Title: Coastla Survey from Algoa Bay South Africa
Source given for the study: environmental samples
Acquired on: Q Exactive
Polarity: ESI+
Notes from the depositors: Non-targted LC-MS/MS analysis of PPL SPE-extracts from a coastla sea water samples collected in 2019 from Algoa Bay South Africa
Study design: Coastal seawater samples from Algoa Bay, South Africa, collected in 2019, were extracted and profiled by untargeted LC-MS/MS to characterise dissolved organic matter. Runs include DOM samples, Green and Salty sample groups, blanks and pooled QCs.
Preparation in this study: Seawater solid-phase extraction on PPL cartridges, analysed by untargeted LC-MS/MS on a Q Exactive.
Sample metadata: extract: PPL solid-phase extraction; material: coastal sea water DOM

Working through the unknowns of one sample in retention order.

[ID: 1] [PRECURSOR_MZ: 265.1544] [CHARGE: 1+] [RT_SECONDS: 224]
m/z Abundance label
265.155 1000 C14H21N2O3+ (precursor)
247.143 218
233.092 121
247.107 108
220.097 60 C12H14NO3+ (C2H7N lost)
233.129 52 C13H17N2O2+ (CH4O lost)
131.086 47 C10H11+
159.117 44
187.111 40 C13H15O+ (CH6N2O2 lost)
201.125 40
120.081 40 C8H10N+
248.089 40
229.134 39 C14H17N2O+ (2 H2O lost)
146.060 38 C9H8NO+
173.096 38
219.138 37
149.097 37
135.081 37
119.086 35 C9H11+
177.090 35
121.065 35 C8H9O+
145.101 34
161.096 34
159.081 34 C11H11O+
219.151 34
109.065 33 C7H9O+
219.101 33 C13H15O3+ (CH6N2 lost)
201.088 32
219.115 30
229.124 30
163.075 29 C10H11O2+
105.070 28 C8H9+
147.080 27 C10H11O+
107.086 27 C8H11+
248.129 27 C14H18NO3+ (NH3 lost)
205.085 26
//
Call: Best ion formula, uncertain: C14H21N2O3+.

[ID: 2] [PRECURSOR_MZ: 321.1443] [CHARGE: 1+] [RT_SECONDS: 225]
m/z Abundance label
321.144 1000 C16H21N2O5+ (precursor)
303.134 272 C16H19N2O4+ (H2O lost)
289.117 119
303.170 59
259.145 56 C15H19N2O2+ (CH2O3 lost)
275.135 55
303.096 54
261.124 52 C14H17N2O3+ (C2H4O2 lost)
277.155 48 C15H21N2O3+ (CO2 lost)
285.121 46
304.121 39
245.129 38 C14H17N2O2+ (C2H4O3 lost)
99.045 35 C5H7O2+
271.108 34 C15H15N2O3+ (CH6O2 lost)
243.113 33 C14H15N2O2+ (C2H6O3 lost)
97.065 32 C6H9O+
109.065 31 C7H9O+
257.120 30
215.108 30 C14H15O2+
277.119 30 C14H17N2O4+ (C2H4O lost)
161.097 28
227.117 28 C14H15N2O+ (C2H6O4 lost)
259.108 26 C14H15N2O3+ (C2H6O2 lost)
247.107 25 C13H15N2O3+ (C3H6O2 lost)
125.060 25 C7H9O2+
276.124 25 C15H18NO4+ (CH3NO lost)
123.081 24
138.091 24 C8H12NO+
187.112 23 C13H15O+
286.109 23
229.098 23 C13H13N2O2+ (C3H8O3 lost)
119.086 23 C9H11+
229.122 22 C15H17O2+ (CH4N2O3 lost)
171.116 21 C13H15+
164.071 21 C9H10NO2+
173.096 21
//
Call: The ion is C16H21N2O5+. This scan alone may not settle the call.

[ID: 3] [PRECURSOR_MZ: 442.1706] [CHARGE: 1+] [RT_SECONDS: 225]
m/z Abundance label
407.131 1000
425.143 645
361.128 553 C19H21O7+ (CH7NO3 lost)
379.140 511 C19H23O8+ (CH5NO2 lost)
389.117 466
389.167 434
343.118 254 C19H19O6+ (CH9NO4 lost)
424.145 214
103.039 209 C4H7O3+
371.150 209
99.045 187 C5H7O2+
319.120 179
187.112 175 C13H15O+
257.117 174 C16H17O3+
227.107 170 C15H15O2+
123.081 162
177.091 147 C11H13O2+
83.050 147 C5H7O+
243.137 142 C16H19O2+
95.049 141 C6H7O+
333.135 140
315.124 137 C18H19O5+
301.106 136 C17H17O5+
345.134 135 C19H21O6+ (CH7NO4 lost)
149.097 133
157.101 131
347.113 130 C18H19O7+ (C2H9NO3 lost)
173.082 129 C8H13O4+
215.107 128 C14H15O2+
163.075 127 C10H11O2+
173.096 125
299.128 125 C18H19O4+
109.065 125 C7H9O+
259.097 124 C15H15O4+
297.111 124
137.060 122 C8H9O2+
//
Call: Best ion formula, uncertain: C20H28NO10+.

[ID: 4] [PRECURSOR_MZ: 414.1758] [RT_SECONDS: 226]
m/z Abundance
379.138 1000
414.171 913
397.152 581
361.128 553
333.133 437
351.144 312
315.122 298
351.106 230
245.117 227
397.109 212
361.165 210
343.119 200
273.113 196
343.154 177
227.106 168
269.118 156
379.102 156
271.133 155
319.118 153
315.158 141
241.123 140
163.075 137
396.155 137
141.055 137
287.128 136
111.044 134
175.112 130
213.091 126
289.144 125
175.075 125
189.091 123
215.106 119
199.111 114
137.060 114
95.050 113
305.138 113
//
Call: Fragments with one fitting formula: 141.055 C7H9O3+, 111.044 C6H7O2+, 95.050 C6H7O+. No confident formula. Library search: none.

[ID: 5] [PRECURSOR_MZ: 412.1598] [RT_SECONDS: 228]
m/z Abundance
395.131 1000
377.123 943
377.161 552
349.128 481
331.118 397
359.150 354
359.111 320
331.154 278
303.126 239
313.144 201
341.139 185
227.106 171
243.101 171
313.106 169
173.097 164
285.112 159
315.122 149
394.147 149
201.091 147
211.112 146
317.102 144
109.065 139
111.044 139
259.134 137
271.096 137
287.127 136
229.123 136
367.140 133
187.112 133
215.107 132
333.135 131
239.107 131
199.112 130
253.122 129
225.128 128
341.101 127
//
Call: Losses from the precursor: H2O + NH3 to 377.123, CH3NO to 367.140. Fragments with one fitting formula: 111.044 C6H7O2+, 109.065 C7H9O+. No confident formula. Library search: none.

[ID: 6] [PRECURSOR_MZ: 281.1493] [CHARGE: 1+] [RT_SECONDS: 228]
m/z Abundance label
281.150 1000 C14H21N2O4+ (precursor)
231.113 351 C13H15N2O2+ (CH6O2 lost)
263.138 262
249.123 212 C13H17N2O3+ (CH4O lost)
130.050 150 C5H8NO3+
235.146 120
217.121 88
110.060 71 C6H8NO+
179.083 70
175.111 69 C12H15O+
245.119 67
263.102 57
199.111 56
189.090 54
135.081 52
203.107 49 C13H15O2+ (CH6N2O2 lost)
263.176 48
173.096 48
175.075 47 C11H11O2+
133.101 46
123.081 44
161.096 44
147.080 40 C10H11O+
157.101 40
264.124 39
176.071 38 C10H10NO2+
131.086 35 C10H11+
109.065 35 C7H9O+
171.117 34 C13H15+
236.129 34 C13H18NO3+ (CH3NO lost)
105.070 34 C8H9+
107.086 34 C8H11+
119.086 34 C9H11+
151.076 33 C9H11O2+
159.081 33 C11H11O+
185.096 33 C13H13O+ (CH8N2O3 lost)
//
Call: C14H21N2O4+; most likely C14H20N2O4 as [M+H]+. No structure assigned.

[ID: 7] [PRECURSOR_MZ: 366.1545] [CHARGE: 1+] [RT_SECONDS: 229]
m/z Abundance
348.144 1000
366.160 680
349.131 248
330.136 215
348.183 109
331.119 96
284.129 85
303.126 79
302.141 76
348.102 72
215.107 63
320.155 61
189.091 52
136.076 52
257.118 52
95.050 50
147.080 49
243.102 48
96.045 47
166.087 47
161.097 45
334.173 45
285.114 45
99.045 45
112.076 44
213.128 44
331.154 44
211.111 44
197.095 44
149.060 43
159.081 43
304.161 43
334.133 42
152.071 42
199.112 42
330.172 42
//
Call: Losses from the precursor: H2O to 348.144. Fragments with one fitting formula: 136.076 C8H10NO+. No confident formula. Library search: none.

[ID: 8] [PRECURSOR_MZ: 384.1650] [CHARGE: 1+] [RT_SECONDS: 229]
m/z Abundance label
366.108 1000
367.139 793 C18H23O8+ (NH3 lost)
349.129 685 C18H21O7+ (H2O + NH3 lost)
384.166 395 C18H26NO8+ (precursor)
303.123 383 C17H19O5+ (CH7NO3 lost)
331.118 352 C18H19O6+ (2 H2O + NH3 lost)
321.134 293 C17H21O6+ (CH5NO2 lost)
331.155 182
348.097 181
285.113 181 C17H17O4+ (CH9NO4 lost)
215.107 175 C14H15O2+
349.166 174
366.157 165
229.122 165 C15H17O2+
261.112 156 C15H17O4+
241.123 151 C16H17O2+
289.108 132 C16H17O5+ (C2H9NO3 lost)
322.119 129
187.112 120 C13H15O+
287.127 119 C17H19O4+ (CH7NO4 lost)
257.117 118 C16H17O3+
259.133 116 C16H19O3+
275.128 111 C16H19O4+
203.107 104 C13H15O2+
189.091 102 C12H13O2+
113.060 99 C6H9O2+
111.044 97 C6H7O2+
109.065 96 C7H9O+
123.081 94
145.102 93
307.119 92
313.144 91
135.081 90
243.138 90 C16H19O2+
173.096 89
171.117 89 C13H15+
//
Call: C18H26NO8+; most likely C18H22O8 as [M+NH4]+. No structure assigned.

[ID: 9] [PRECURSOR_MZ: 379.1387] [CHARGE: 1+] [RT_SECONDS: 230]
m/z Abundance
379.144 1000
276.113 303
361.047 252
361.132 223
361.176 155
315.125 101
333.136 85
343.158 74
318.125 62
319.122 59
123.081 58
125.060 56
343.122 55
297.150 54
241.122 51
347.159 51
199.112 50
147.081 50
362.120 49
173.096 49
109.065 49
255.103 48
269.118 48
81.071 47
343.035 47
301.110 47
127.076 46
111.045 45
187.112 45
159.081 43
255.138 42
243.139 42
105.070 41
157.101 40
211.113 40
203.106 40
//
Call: Losses from the precursor: C6H8O6 to 203.106. Fragments with one fitting formula: 127.076 C7H11O2+, 125.060 C7H9O2+, 111.045 C6H7O2+, 109.065 C7H9O+, 105.070 C8H9+. No confident formula. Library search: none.

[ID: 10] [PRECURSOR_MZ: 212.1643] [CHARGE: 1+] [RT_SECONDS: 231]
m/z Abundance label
212.163 1000 C12H22NO2+ (precursor)
152.143 734 C10H18N+ (C2H4O2 lost)
142.086 111 C7H12NO2+ (C5H10 lost)
81.071 108 C6H9+
95.086 84 C7H11+
194.116 49
123.081 45
124.076 36 C7H10NO+ (C5H12O lost)
148.075 32
110.097 30 C7H12N+
152.070 27
167.106 26
110.061 23
84.081 21
107.086 21
166.085 20
194.081 20
180.066 20
93.071 18
79.055 17
135.117 17
152.107 17
166.159 16
135.081 15
154.050 15
138.091 15
194.152 15
180.101 15
194.165 15
99.045 14
167.082 14
149.096 13
99.081 13
166.122 13
154.086 12
121.102 12
//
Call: C12H22NO2+; most likely C12H21NO2 as [M+H]+. No structure assigned.

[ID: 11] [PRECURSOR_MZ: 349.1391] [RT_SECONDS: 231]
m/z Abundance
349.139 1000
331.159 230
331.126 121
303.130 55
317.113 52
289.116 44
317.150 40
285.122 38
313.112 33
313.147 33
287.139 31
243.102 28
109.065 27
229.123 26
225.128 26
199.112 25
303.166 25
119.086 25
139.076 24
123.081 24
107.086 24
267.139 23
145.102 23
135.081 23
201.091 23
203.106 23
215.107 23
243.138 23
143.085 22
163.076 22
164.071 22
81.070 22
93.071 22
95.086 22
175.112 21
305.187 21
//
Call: The ion is C17H21N2O6+. This scan alone may not settle the call.

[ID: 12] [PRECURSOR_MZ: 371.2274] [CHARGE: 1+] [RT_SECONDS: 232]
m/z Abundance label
89.060 1000 C4H9O2+
133.086 498
177.112 95 C8H17O4+
196.181 88
371.223 66
354.116 59
336.111 53
336.145 47
87.045 44 C4H7O2+
353.114 42
354.156 40
151.075 29
123.081 28
127.123 27
318.138 26
109.065 26
135.081 26
335.150 26
308.152 25
161.096 24
175.075 24
201.091 23
308.116 23
175.112 22
125.060 22
93.070 21
187.112 20
107.086 20
318.103 20
201.127 20
173.097 20
290.110 20
205.085 20
229.122 20
159.080 19
97.066 19
//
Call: [M+H]+ of C16H34O9; best candidate, uncertain: Octaethylene glycol, OCCOCCOCCOCCOCCOCCOCCOCCO.
Possible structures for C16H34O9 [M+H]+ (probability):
Octaethylene glycol, OCCOCCOCCOCCOCCOCCOCCOCCO (0.63)
something else (0.37)

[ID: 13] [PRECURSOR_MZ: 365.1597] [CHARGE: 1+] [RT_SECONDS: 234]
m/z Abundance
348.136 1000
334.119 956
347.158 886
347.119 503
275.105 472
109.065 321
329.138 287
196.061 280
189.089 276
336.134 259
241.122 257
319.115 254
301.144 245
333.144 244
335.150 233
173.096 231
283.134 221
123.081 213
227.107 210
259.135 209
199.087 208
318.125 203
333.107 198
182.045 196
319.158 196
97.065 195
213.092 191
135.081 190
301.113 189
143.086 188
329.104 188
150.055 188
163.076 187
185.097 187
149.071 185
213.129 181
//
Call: Reads as metal adduct ion.

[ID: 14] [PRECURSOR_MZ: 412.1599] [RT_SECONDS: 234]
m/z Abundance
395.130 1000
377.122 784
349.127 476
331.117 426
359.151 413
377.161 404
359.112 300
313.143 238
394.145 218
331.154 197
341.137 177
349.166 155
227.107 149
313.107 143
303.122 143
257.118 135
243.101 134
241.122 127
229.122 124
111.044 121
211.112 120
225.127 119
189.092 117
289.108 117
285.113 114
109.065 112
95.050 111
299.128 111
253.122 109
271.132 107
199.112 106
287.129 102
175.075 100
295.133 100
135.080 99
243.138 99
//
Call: Losses from the precursor: H2O + NH3 to 377.122. Fragments with one fitting formula: 111.044 C6H7O2+, 109.065 C7H9O+, 95.050 C6H7O+. No confident formula. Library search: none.

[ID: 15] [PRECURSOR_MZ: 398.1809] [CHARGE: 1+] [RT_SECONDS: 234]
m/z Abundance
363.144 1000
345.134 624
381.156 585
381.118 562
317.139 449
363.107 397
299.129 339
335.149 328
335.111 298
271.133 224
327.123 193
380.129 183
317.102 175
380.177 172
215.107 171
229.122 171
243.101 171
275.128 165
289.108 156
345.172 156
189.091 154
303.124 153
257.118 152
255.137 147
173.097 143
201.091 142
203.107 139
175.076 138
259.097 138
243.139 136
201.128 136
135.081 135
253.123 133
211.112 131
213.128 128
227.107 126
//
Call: Losses from the precursor: NH3 to 381.156, H2O + NH3 to 363.144. No confident formula. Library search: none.

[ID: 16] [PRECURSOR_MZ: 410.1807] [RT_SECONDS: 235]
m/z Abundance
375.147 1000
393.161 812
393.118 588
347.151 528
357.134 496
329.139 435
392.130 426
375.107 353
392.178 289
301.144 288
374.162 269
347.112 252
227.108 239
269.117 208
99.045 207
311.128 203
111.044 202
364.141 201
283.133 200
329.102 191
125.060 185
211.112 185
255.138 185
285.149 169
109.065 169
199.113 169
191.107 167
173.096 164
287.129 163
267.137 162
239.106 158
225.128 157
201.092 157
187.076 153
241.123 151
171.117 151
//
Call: Fragments with one fitting formula: 171.117 C13H15+, 125.060 C7H9O2+, 111.044 C6H7O2+, 109.065 C7H9O+. No confident formula. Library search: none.
